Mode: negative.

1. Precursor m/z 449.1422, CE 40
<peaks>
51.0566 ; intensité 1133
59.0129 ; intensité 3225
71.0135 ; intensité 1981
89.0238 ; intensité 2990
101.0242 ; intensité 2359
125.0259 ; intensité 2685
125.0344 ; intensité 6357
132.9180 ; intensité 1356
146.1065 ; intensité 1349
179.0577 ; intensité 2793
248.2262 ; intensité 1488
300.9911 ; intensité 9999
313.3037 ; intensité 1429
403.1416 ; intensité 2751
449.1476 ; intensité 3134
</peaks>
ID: Best ion formula, uncertain: C16H30ClO12-. This ion alone may not settle the call. Much of the strong signal is not assigned to this ion. Eluted at 288 s.

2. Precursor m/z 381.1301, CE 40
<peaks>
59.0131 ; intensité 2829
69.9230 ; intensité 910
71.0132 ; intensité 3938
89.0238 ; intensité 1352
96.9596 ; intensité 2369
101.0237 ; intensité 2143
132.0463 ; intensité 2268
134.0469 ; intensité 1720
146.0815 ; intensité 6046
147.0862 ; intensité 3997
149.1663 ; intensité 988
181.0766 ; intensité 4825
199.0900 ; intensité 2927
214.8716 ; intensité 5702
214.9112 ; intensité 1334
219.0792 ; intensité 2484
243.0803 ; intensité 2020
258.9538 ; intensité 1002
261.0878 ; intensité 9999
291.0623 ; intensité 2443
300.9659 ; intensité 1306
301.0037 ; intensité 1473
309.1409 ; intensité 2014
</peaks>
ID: No confident match or formula. The spectrum may be mixed. Eluted at 288 s.

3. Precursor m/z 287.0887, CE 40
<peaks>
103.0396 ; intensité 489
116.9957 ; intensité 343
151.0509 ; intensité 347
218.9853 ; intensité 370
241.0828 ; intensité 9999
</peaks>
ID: Composition C11H15N2O7-; not identified further. Eluted at 288 s.

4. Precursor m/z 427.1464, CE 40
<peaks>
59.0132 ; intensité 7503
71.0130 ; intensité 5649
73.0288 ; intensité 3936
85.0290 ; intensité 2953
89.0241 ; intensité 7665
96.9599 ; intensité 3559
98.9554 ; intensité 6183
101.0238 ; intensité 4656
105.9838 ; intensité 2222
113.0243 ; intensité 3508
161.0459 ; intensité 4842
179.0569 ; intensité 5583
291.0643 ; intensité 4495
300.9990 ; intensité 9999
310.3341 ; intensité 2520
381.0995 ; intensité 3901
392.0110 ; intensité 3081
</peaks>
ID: Unassigned. Eluted at 289 s.

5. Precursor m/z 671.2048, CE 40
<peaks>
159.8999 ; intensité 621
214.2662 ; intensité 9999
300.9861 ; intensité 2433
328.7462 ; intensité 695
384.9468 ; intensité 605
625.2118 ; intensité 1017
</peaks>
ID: Composition C26H39O20-; not identified further. This ion alone may not settle the call. Much of the strong signal is not assigned to this ion. Eluted at 289 s.

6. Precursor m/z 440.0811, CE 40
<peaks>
59.0127 ; intensité 1145 C2H3O2-
71.0130 ; intensité 1135 C3H3O2-
73.8900 ; intensité 406
75.0079 ; intensité 929 C2H3O3-
78.0340 ; intensité 458 C5H4N-
85.0286 ; intensité 1098 C4H5O2-
89.0240 ; intensité 544 C3H5O3-
113.0245 ; intensité 1565 C5H5O3-
122.0239 ; intensité 4177 C6H4NO2-
149.0840 ; intensité 499
156.9096 ; intensité 597
214.1958 ; intensité 487
216.1112 ; intensité 4260 C12H17NaO2-•
231.0538 ; intensité 515
249.0612 ; intensité 6293 C10H12NNaO5-•
273.7069 ; intensité 518
300.9786 ; intensité 1157 C8H6NaO11-
308.9622 ; intensité 483
340.9736 ; intensité 514 C10H6NaO12- (loss of C6H13N)
372.0939 ; intensité 9999
394.0810 ; intensité 1737
</peaks>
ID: Ion C16H19NNaO12-, likely [M-H+HCOONa]- of C15H19NO10; structure open. Class: Organooxygen compounds. This ion alone may not settle the call. Eluted at 289 s.

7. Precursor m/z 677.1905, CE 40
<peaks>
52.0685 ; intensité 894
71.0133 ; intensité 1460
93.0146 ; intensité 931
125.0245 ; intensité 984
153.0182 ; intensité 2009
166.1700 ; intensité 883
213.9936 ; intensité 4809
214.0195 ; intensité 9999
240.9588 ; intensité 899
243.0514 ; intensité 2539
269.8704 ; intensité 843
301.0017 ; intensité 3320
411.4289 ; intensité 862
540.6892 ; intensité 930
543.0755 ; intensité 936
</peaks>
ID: Best ion formula, uncertain: C26H38NaO19-. This ion alone may not settle the call. Eluted at 289 s.

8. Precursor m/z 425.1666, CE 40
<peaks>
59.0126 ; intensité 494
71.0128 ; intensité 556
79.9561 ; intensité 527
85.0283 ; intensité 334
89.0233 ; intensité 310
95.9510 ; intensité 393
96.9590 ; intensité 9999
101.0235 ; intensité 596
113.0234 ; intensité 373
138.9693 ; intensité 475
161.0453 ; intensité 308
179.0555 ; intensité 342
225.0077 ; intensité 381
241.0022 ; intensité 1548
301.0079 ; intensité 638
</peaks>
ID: Best ion formula, uncertain: C17H29O12-. This ion alone may not settle the call. Much of the strong signal is not assigned to this ion. The spectrum may be mixed. Eluted at 289 s.

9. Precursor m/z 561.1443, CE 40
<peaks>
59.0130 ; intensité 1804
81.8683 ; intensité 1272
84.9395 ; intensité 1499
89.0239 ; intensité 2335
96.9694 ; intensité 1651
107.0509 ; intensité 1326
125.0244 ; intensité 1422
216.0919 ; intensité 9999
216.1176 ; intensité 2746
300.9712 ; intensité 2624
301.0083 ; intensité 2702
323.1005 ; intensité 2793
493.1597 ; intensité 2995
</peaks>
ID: Best ion formula, uncertain: C21H30NaO16-. This ion alone may not settle the call. Eluted at 289 s.

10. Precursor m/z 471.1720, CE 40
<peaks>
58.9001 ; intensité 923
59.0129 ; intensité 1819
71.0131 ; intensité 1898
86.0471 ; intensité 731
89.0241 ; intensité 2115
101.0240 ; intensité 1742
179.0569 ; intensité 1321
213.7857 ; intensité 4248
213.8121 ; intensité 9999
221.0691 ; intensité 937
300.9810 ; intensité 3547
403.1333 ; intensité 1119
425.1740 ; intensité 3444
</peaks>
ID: Best ion formula, uncertain: C18H31O14-. Much of the strong signal is not assigned to this ion. Eluted at 290 s.

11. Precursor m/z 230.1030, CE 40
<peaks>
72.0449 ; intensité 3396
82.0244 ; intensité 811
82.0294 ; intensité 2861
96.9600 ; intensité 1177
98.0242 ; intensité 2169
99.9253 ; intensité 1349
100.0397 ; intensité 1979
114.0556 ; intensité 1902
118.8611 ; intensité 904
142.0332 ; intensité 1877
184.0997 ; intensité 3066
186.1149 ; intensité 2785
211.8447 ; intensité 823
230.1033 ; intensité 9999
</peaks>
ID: Unassigned. Eluted at 290 s.

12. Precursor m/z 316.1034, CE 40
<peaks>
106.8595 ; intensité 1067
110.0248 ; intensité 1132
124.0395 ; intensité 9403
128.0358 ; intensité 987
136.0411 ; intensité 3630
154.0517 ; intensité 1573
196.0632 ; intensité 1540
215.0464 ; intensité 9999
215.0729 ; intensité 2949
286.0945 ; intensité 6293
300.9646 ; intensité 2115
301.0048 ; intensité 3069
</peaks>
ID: Best ion formula, uncertain: C13H18NO8-. This scan alone may not settle the call. Eluted at 290 s.

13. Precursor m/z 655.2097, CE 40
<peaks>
59.0128 ; intensité 8666 C2H3O2-
63.8929 ; intensité 931
71.0127 ; intensité 5795 C3H3O2-
73.0288 ; intensité 1922 C3H5O2-
85.0291 ; intensité 2095 C4H5O2-
89.0233 ; intensité 8197 C3H5O3-
101.0233 ; intensité 7328 C4H5O3-
113.0248 ; intensité 3869
119.0349 ; intensité 2741 C4H7O4-
125.0232 ; intensité 5522 C6H5O3-
131.0350 ; intensité 1030 C5H7O4-
161.0471 ; intensité 2773
179.0555 ; intensité 9999 C6H11O6-
221.0692 ; intensité 3369
300.9876 ; intensité 6469 C3H9O16-
326.0363 ; intensité 1216
383.1239 ; intensité 1199
541.2976 ; intensité 954
</peaks>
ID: Best ion formula, uncertain: C26H39O19-. Eluted at 290 s.

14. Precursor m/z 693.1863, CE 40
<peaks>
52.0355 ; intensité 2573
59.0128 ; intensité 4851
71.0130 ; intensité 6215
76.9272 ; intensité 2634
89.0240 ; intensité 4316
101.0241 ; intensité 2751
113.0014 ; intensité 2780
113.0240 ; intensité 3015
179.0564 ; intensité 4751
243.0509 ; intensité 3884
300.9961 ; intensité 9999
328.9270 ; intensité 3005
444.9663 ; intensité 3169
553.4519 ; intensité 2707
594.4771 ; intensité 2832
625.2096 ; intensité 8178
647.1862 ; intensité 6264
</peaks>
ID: Best ion formula, uncertain: C26H38NaO20-. This ion alone may not settle the call. Eluted at 290 s.

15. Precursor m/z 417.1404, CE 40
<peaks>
53.0724 ; intensité 828
59.0127 ; intensité 7026 C2H3O2-
70.9635 ; intensité 676
71.0126 ; intensité 4760 C3H3O2-
73.0288 ; intensité 1494 C3H5O2-
85.0289 ; intensité 2422 C4H5O2-
89.0239 ; intensité 3379 C3H5O3-
97.0291 ; intensité 1263 C5H5O2-
101.0171 ; intensité 815
101.0242 ; intensité 3305 C4H5O3-
103.0399 ; intensité 2964 C4H7O3-
108.0216 ; intensité 3022 C6H4O2-•
109.0285 ; intensité 3689 C6H5O2-
113.0242 ; intensité 1244 C5H5O3-
119.0347 ; intensité 1438 C4H7O4-
125.0235 ; intensité 3537 C6H5O3-
158.0125 ; intensité 799
161.0469 ; intensité 2165
162.9338 ; intensité 822
163.0464 ; intensité 834
163.0623 ; intensité 3503
213.0235 ; intensité 859 C5H9O9-
214.2425 ; intensité 950
215.0529 ; intensité 9999
300.9711 ; intensité 1621
301.0117 ; intensité 1466
307.1074 ; intensité 2385
417.1429 ; intensité 4975
</peaks>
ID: Ion C18H25O11-, likely [M-H]- of C18H26O11; structure open. Eluted at 290 s.
Chance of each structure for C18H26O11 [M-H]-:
- CC1OC(OCC2OC(Oc3ccc(O)cc3)C(O)C(O)C2O)C(O)C(O)C1O, p=37%
- OCC1OC(OC2C(O)C(CO)OC(c3cccc(O)c3)C2O)C(O)C(O)C1O, p=6%
- COc1ccccc1OC1OC(COC2OC(CO)C(O)C2O)C(O)C(O)C1O, p=4%
- other, p=53%

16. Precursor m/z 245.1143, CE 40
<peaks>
65.0567 ; intensité 812
78.9585 ; intensité 765
92.9693 ; intensité 823
112.0071 ; intensité 888
112.0156 ; intensité 789
115.0879 ; intensité 998 C5H11N2O-
116.0707 ; intensité 6811 C5H10NO2-
120.9904 ; intensité 900
128.0340 ; intensité 9999 C5H6NO3-
146.0822 ; intensité 1455 C6H12NO3- (loss of C4H5NO2)
146.9615 ; intensité 1863
152.9972 ; intensité 919
177.0002 ; intensité 900
209.0957 ; intensité 1028
217.7486 ; intensité 6059
227.1052 ; intensité 1837
245.1171 ; intensité 4148
</peaks>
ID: Best ion formula, uncertain: C10H17N2O5-. Class: Carboxylic acids and derivatives. Eluted at 290 s.

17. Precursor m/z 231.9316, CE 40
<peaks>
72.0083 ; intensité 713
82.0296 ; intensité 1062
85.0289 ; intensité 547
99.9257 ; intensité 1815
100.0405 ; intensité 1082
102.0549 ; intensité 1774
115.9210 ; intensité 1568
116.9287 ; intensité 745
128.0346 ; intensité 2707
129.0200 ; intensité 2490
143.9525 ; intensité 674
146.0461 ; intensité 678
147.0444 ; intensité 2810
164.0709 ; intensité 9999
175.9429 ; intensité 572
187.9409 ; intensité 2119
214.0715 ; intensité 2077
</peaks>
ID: Likely inorganic or metal-containing ion. This scan alone may not settle the call. The spectrum may be mixed. Eluted at 290 s.

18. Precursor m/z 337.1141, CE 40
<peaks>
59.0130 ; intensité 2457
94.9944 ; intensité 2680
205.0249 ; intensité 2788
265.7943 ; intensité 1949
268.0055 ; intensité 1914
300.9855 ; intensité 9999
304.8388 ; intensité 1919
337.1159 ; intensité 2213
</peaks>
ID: Composition C13H21O10-; not identified further. This scan alone may not settle the call. Much of the strong signal is not assigned to this ion. Eluted at 290 s.

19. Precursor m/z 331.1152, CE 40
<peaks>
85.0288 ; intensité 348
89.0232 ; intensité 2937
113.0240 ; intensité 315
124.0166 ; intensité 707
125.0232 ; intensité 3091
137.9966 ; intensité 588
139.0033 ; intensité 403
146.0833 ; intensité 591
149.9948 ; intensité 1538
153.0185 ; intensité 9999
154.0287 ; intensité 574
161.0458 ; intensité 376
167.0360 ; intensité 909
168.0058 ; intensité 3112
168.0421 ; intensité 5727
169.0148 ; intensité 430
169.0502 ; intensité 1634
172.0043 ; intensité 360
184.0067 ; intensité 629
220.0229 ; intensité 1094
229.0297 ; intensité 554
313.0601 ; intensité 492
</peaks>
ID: Candidate ion formulas, none certain: C13H19N2O8- (75% of fragment height). Assuming C13H19N2O8-: main product ions: 220.0229 C10H6NO5-, 169.0502 C8H9O4-, 153.0185 C7H5O4-, 125.0232 C6H5O3-, 89.0232 C3H5O3-. The spectrum may be mixed. Eluted at 291 s.

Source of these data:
Organism: Triticum aestivum
Instrument: Thermo Q Exactive HF-X Orbitrap
Material: grain
Method: negative polarity, C18
Strain: Zhoumai 22
Extract: 80% methanol
Sample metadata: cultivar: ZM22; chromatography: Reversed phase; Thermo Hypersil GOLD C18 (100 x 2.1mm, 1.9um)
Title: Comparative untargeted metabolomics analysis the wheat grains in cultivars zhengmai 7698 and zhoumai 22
